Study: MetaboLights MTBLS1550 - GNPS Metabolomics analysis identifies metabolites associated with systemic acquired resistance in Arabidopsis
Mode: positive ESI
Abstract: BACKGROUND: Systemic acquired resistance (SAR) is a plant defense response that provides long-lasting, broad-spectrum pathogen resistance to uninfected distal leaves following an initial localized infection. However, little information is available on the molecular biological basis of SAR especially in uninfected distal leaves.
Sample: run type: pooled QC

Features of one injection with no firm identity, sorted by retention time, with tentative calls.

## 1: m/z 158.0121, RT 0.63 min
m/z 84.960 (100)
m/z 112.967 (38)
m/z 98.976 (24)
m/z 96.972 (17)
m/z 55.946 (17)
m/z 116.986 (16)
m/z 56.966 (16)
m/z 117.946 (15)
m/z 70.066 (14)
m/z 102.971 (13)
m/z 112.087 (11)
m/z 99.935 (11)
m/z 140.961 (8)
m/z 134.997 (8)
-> Likely inorganic or metal-containing ion.

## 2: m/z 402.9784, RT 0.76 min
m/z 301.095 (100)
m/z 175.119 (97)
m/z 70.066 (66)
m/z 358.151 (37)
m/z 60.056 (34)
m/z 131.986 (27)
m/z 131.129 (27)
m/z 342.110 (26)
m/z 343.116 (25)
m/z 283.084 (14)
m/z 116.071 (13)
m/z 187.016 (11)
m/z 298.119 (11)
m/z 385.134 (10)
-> By mass alone: 131.129 C5H15N4+, 116.071 C5H10NO2+.

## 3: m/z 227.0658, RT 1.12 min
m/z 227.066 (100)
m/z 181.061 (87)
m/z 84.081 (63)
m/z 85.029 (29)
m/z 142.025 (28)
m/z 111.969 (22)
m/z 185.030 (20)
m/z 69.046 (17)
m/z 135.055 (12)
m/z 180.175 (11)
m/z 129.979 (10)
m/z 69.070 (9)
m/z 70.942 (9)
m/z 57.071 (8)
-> The ion is C9H11N2O5+.

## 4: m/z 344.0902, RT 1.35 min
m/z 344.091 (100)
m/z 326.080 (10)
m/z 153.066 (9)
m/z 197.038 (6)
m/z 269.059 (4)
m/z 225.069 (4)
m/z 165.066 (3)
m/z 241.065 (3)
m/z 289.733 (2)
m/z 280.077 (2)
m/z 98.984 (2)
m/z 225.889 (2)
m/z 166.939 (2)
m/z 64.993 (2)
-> Best ion formula, uncertain: C13H18N3O6S+.
Fragment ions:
  344.091 C13H18N3O6S+ precursor
  269.059 C11H13N2O4S+
  241.065 C10H13N2O3S+
  225.069 C10H13N2O2S+
  197.038 C8H9N2O2S+
  165.066 C8H9N2O2+
  153.066 C7H9N2O2+

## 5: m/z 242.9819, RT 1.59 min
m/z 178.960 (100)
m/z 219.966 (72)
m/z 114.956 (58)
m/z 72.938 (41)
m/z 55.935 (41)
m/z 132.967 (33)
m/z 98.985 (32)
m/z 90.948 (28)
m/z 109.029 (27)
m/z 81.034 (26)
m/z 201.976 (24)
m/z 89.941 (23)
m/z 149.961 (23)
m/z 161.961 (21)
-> Likely inorganic or metal-containing ion.

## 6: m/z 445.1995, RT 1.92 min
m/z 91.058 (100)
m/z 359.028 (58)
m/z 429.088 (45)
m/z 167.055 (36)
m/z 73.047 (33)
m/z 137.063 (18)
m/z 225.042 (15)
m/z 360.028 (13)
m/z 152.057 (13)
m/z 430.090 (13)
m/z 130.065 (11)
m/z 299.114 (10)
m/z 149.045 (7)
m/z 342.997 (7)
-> By mass alone: 149.045 C5H9O5+, 130.065 C9H8N+.

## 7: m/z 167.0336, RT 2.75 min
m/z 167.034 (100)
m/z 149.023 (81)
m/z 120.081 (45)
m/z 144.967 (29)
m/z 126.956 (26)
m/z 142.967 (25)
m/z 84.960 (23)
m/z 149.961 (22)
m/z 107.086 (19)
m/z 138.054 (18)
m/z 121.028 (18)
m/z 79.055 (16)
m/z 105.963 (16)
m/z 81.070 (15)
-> Precursor loses H2O to 149.023, CH2O2 to 121.028. By mass alone: 149.023 C8H5O3+, 79.055 C6H7+. Possible markers: 149.023 (phthalate).

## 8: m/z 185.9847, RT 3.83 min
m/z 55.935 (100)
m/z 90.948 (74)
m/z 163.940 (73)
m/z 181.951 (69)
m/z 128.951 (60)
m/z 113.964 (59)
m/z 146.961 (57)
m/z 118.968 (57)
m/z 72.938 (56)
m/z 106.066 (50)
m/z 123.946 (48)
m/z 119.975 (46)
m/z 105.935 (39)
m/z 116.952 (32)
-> Likely inorganic or metal-containing ion.

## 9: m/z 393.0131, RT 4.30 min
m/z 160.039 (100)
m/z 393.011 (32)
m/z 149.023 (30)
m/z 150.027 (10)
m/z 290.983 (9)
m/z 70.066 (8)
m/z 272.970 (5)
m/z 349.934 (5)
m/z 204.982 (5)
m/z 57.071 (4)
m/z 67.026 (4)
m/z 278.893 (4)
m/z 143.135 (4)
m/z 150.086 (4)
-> Tentative formulas, best first: C14H9N4O8S+ 0.17.

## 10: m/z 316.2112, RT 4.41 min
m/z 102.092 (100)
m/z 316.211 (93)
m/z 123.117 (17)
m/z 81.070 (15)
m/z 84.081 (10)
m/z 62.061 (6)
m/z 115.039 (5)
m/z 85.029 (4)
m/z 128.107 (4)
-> Ion C16H30NO5+, likely [M+H]+ of C16H29NO5; structure open. Class: Fatty Acyls.
Ranked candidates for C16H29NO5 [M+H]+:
  COC(=O)CCC(=O)OCCN1C(C)(C)CC(O)CC1(C)C, p=11%
  CC1(C)CC(OC(=O)CCCC(=O)O)CC(C)(C)N1CCO (in silico), p=3%
  COC(=O)CCC(=O)OC1CC(C)(C)N(CCO)C(C)(C)C1 (in silico), p=3%
  none of these, p=83%
Fragment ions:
  316.211 C16H30NO5+ precursor
  123.117 C9H15+
  115.039 C5H7O3+
  102.092 C5H12NO+
  85.029 C4H5O2+
  84.081 C5H10N+
  81.070 C6H9+
  62.061 C2H8NO+

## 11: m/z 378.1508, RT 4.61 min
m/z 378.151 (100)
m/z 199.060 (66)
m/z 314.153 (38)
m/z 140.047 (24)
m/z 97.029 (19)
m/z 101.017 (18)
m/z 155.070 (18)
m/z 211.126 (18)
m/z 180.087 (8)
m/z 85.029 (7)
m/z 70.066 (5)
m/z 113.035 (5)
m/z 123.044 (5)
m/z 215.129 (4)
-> By mass alone: 155.070 C8H11O3+, 123.044 C7H7O2+, 113.035 C4H5N2O2+, 97.029 C5H5O2+, 85.029 C4H5O2+, 70.066 C4H8N+.

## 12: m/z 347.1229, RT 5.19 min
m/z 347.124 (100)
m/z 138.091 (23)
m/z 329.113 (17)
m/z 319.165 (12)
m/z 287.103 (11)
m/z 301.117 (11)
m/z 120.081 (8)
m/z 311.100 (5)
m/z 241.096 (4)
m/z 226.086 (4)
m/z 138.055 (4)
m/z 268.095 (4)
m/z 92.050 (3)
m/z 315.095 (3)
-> Best ion formula, uncertain: C17H19N2O6+.
Fragment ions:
  347.124 C17H19N2O6+ precursor
  329.113 C17H17N2O5+
  287.103 C15H15N2O4+
  268.095 C13H16O6+•
  226.086 C14H12NO2+
  138.091 C8H12NO+
  138.055 C7H8NO2+
  120.081 C8H10N+
  92.050 C6H6N+

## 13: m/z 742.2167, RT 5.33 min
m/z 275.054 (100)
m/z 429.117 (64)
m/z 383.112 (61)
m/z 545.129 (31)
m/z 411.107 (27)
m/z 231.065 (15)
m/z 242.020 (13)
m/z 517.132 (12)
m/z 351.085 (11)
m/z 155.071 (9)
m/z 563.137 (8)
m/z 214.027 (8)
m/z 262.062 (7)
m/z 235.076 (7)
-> Ion C32H40NO19+, likely [M+NH4]+ of C32H36O19; structure open.

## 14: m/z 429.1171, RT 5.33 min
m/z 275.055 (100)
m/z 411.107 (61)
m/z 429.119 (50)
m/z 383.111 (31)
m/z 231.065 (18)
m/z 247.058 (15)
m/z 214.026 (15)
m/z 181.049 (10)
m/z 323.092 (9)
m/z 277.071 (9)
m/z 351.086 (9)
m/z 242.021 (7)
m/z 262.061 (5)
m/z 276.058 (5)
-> Ion C22H21O9+, likely [M+H]+ of C22H20O9; structure open.
Ranked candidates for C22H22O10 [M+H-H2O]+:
  COc1cc(C2c3c(cc(OC)c(O)c3OC)C=C(C(=O)O)C2C(=O)O)cc(OC)c1O, p=18%
  none of these, p=82%
Fragment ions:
  429.119 C22H21O9+ precursor
  351.086 C20H15O6+
  323.092 C19H15O5+
  277.071 C14H13O6+
  275.055 C14H11O6+
  231.065 C13H11O4+
  181.049 C9H9O4+

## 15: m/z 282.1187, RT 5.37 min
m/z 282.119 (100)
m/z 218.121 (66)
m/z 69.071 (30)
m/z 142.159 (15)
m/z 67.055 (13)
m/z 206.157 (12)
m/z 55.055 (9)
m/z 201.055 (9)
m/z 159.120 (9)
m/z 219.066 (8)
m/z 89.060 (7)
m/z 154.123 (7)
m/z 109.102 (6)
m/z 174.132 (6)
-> By mass alone: 89.060 C4H9O2+, 69.071 C5H9+.

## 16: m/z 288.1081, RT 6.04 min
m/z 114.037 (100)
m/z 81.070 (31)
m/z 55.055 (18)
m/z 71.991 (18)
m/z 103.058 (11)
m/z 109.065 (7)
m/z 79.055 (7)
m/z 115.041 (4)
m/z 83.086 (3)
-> Best ion formula, uncertain: C13H22NO2S2+.
Fragment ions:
  114.037 C5H8NS+
  109.065 C7H9O+
  103.058 C5H11S+
  81.070 C6H9+
  79.055 C6H7+
  71.991 C2H2NS+
  55.055 C4H7+

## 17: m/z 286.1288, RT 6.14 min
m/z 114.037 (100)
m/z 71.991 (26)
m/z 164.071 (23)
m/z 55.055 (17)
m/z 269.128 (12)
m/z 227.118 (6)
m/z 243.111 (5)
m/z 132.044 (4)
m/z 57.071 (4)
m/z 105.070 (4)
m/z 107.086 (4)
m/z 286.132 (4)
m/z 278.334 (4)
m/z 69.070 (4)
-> Tentative formulas, best first: C14H24NOS2+ 0.23.

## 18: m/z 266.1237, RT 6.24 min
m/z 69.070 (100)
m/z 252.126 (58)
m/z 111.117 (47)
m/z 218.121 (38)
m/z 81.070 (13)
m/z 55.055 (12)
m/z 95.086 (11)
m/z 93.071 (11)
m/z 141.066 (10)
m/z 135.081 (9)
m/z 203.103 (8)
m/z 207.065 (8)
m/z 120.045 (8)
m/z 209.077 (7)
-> Precursor loses CH4S to 218.121. By mass alone: 141.066 C6H9N2O2+, 69.070 C5H9+.

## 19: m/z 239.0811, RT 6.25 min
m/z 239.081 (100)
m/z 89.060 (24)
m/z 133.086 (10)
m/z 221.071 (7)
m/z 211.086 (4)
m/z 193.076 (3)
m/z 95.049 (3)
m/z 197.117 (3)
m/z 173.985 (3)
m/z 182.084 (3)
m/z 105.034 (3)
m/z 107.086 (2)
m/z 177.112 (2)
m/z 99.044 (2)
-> Ion C14H11N2O2+, likely [M+H]+ of C14H10N2O2; structure open.

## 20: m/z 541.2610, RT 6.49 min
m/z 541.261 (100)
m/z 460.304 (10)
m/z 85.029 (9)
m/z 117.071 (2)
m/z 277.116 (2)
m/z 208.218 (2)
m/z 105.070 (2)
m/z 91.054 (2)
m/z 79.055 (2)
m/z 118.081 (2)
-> The ion is C25H42NaO11+. Another ion of the same compound would help confirm this.

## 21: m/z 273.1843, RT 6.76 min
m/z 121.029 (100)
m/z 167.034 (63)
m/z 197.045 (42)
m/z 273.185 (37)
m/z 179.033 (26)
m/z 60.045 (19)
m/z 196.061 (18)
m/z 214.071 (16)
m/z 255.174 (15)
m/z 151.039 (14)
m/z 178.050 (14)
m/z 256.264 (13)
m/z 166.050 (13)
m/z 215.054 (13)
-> Best ion formula, uncertain: C18H25O2+. Much of the strong signal is not assigned to this ion.

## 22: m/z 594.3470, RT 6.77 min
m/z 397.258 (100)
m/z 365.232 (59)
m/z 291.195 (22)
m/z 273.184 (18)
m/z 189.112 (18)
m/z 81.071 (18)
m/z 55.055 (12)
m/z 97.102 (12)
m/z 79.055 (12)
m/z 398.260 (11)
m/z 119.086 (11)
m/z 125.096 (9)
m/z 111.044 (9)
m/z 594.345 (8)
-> Ion C28H52NO12+, likely [M+NH4]+ of C28H48O12; structure open.

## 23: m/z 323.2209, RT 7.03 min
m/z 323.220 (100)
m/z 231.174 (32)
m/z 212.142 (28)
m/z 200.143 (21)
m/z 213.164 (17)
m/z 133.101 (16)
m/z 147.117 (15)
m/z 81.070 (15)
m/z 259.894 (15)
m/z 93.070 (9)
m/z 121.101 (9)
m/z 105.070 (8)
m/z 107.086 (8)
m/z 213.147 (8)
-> By mass alone: 147.117 C11H15+, 133.101 C10H13+, 121.101 C9H13+, 107.086 C8H11+, 105.070 C8H9+, 93.070 C7H9+, 81.070 C6H9+.

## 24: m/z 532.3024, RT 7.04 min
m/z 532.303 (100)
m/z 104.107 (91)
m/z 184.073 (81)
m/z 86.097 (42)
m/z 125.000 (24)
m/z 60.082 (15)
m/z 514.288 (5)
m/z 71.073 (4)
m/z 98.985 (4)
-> A weak lead: PC 18:3, C26H46NO8P, [M+H]+.
Fragment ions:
  532.303 C26H47NO8P+ precursor
  184.073 C5H15NO4P+
  125.000 C2H6O4P+
  104.107 C5H14NO+
  98.985 H4O4P+
  86.097 C5H12N+
  60.082 C3H10N+

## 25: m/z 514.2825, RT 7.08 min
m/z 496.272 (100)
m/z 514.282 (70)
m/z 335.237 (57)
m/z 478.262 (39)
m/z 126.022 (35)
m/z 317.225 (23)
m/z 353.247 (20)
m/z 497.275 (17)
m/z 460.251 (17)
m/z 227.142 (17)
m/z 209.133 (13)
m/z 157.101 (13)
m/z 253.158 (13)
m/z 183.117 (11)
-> Ion C26H44NO7S+, likely [M+H]+ of C26H43NO7S; structure open. Class: Steroids and steroid derivatives.
Ranked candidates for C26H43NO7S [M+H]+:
  CC(CCC(=O)NCCS(=O)(=O)O)C1CCC2C3C(=O)C(O)C4CC(O)CCC4(C)C3CCC12C (in silico), p=11%
  7-oxo-taurodeoxycholate, CC(CCC(=O)NCCS(=O)(=O)O)C1CCC2C3C(=O)CC4CC(O)CCC4(C)C3CC(O)C12C, p=9%
  none of these, p=80%
Fragment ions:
  514.282 C26H44NO7S+ precursor
  478.262 C26H40NO5S+
  460.251 C23H40O7S+•
  353.247 C24H33O2+
  335.237 C24H31O+
  209.133 C16H17+
  183.117 C14H15+
  157.101 C12H13+
  126.022 C2H8NO3S+

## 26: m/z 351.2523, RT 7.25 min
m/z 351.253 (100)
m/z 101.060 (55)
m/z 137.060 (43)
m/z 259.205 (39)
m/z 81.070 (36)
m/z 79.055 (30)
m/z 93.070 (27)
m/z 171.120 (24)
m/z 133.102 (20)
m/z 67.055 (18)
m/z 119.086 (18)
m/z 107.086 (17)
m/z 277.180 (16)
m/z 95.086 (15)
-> A weak lead: MG 18:4, C21H34O4, [M+H]+.
Fragment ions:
  351.253 C21H35O4+ precursor
  277.180 C17H25O3+
  259.205 C18H27O+
  137.060 C8H9O2+
  133.102 C10H13+
  119.086 C9H11+
  107.086 C8H11+
  101.060 C5H9O2+
  95.086 C7H11+
  93.070 C7H9+
  81.070 C6H9+
  79.055 C6H7+
  67.055 C5H7+

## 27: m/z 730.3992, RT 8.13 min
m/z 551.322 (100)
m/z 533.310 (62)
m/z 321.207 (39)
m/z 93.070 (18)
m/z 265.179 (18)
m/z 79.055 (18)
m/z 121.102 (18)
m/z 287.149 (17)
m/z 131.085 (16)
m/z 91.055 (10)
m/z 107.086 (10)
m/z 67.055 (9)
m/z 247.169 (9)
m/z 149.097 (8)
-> Best ion formula, uncertain: C36H60NO14+.
Fragment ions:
  551.322 C30H47O9+
  533.310 C30H45O8+
  321.207 C19H29O4+
  287.149 C14H23O6+
  247.169 C16H23O2+
  149.097 C10H13O+
  131.085 C10H11+
  121.102 C9H13+
  107.086 C8H11+
  93.070 C7H9+
  91.055 C7H7+
  79.055 C6H7+
  67.055 C5H7+

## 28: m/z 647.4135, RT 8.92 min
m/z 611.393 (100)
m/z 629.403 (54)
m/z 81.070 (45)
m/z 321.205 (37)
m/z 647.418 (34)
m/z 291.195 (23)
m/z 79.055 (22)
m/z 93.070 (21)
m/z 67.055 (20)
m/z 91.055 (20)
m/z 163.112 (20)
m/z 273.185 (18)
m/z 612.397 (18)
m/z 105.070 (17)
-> Best ion formula, uncertain: C37H59O9+.
Fragment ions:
  647.418 C37H59O9+ precursor
  611.393 C37H55O7+
  273.185 C18H25O2+
  163.112 C11H15O+
  105.070 C8H9+
  93.070 C7H9+
  91.055 C7H7+
  81.070 C6H9+
  79.055 C6H7+
  67.055 C5H7+

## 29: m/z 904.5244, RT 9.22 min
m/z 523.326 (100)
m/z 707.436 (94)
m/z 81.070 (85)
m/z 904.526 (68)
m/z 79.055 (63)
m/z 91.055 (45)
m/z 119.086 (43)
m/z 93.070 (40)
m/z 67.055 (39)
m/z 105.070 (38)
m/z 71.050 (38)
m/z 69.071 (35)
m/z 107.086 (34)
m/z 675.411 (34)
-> Best ion formula, uncertain: C45H78NO17+.
Fragment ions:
  904.526 C45H78NO17+ precursor
  707.436 C39H63O11+
  523.326 C29H47O8+
  119.086 C9H11+
  107.086 C8H11+
  105.070 C8H9+
  93.070 C7H9+
  91.055 C7H7+
  81.070 C6H9+
  79.055 C6H7+
  71.050 C4H7O+
  69.071 C5H9+
  67.055 C5H7+
